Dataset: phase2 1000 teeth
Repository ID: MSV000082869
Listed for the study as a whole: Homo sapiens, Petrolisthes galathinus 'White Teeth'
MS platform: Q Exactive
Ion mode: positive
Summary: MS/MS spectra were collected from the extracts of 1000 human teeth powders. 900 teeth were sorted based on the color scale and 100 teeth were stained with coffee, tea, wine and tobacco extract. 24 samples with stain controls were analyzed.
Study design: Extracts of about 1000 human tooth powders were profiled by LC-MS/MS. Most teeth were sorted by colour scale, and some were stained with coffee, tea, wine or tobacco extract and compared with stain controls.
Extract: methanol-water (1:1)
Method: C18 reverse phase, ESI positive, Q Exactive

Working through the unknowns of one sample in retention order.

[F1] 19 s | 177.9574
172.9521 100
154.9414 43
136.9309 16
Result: Likely inorganic or metal-containing ion. (p = 0.80)

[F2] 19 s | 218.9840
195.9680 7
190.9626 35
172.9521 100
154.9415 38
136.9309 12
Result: Likely inorganic or metal-containing ion. (p = 0.80)

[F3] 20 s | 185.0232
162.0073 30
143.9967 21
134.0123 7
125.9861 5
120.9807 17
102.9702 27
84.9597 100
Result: Reads as calcium adduct ion (CaC5H9N2O3+). (p = 0.93)

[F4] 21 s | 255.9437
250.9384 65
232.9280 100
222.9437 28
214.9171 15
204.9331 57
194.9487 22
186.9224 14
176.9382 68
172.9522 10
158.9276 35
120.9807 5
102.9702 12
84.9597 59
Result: Likely inorganic or metal-containing ion. (p = 0.80)

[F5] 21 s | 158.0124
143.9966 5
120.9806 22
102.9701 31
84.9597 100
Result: Reads as calcium adduct ion (CaC4H8NO3+). (p = 0.67)

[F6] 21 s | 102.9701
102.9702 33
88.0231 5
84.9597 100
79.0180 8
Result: Precursor loses H2O to 84.9597.

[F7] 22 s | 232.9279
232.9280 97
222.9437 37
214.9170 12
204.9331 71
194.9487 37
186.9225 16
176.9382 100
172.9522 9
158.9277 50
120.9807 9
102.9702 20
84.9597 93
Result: Likely inorganic or metal-containing ion. (p = 0.80)

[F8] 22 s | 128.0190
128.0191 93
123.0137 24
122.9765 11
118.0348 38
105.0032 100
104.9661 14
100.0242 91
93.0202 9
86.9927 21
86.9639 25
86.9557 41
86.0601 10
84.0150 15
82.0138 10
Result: Reads as magnesium adduct ion (MgC3H6NO3+). (p = 0.73)

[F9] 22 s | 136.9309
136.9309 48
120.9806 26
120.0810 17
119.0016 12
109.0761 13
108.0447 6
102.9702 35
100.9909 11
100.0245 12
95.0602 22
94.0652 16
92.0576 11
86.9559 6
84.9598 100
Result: Unknown.

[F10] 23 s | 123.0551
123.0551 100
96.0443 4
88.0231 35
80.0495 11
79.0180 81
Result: [M+H]+ of C6H6N2O, probably Nicotinamide, NC(=O)c1cccnc1. (p = 0.71).
Possible structures for C6H6N2O [M+H]+ (probability): Nicotinamide, NC(=O)c1cccnc1 0.71 | not listed 0.29
Peaks: 79.0180 C5H3O+ (loss of CH4N2) | 80.0495 C5H6N+ (loss of HNCO) | 96.0443 C5H6NO+ (loss of HCN) | 123.0551 precursor

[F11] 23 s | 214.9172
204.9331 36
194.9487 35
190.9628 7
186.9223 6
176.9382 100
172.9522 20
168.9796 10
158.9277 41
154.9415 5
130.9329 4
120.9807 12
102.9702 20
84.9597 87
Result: Likely inorganic or metal-containing ion. (p = 0.80)

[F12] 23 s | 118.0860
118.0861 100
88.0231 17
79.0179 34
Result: The ion is C5H12NO2+.

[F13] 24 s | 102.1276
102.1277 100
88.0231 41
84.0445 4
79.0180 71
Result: Best ion formula, uncertain: C6H16N+. Much of the strong signal is not assigned to this ion.

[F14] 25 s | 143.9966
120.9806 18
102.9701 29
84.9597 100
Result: Reads as calcium adduct ion (CaC4H5N2Na+). (p = 0.80)

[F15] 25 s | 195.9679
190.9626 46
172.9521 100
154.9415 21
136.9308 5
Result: Likely inorganic or metal-containing ion. (p = 0.80)
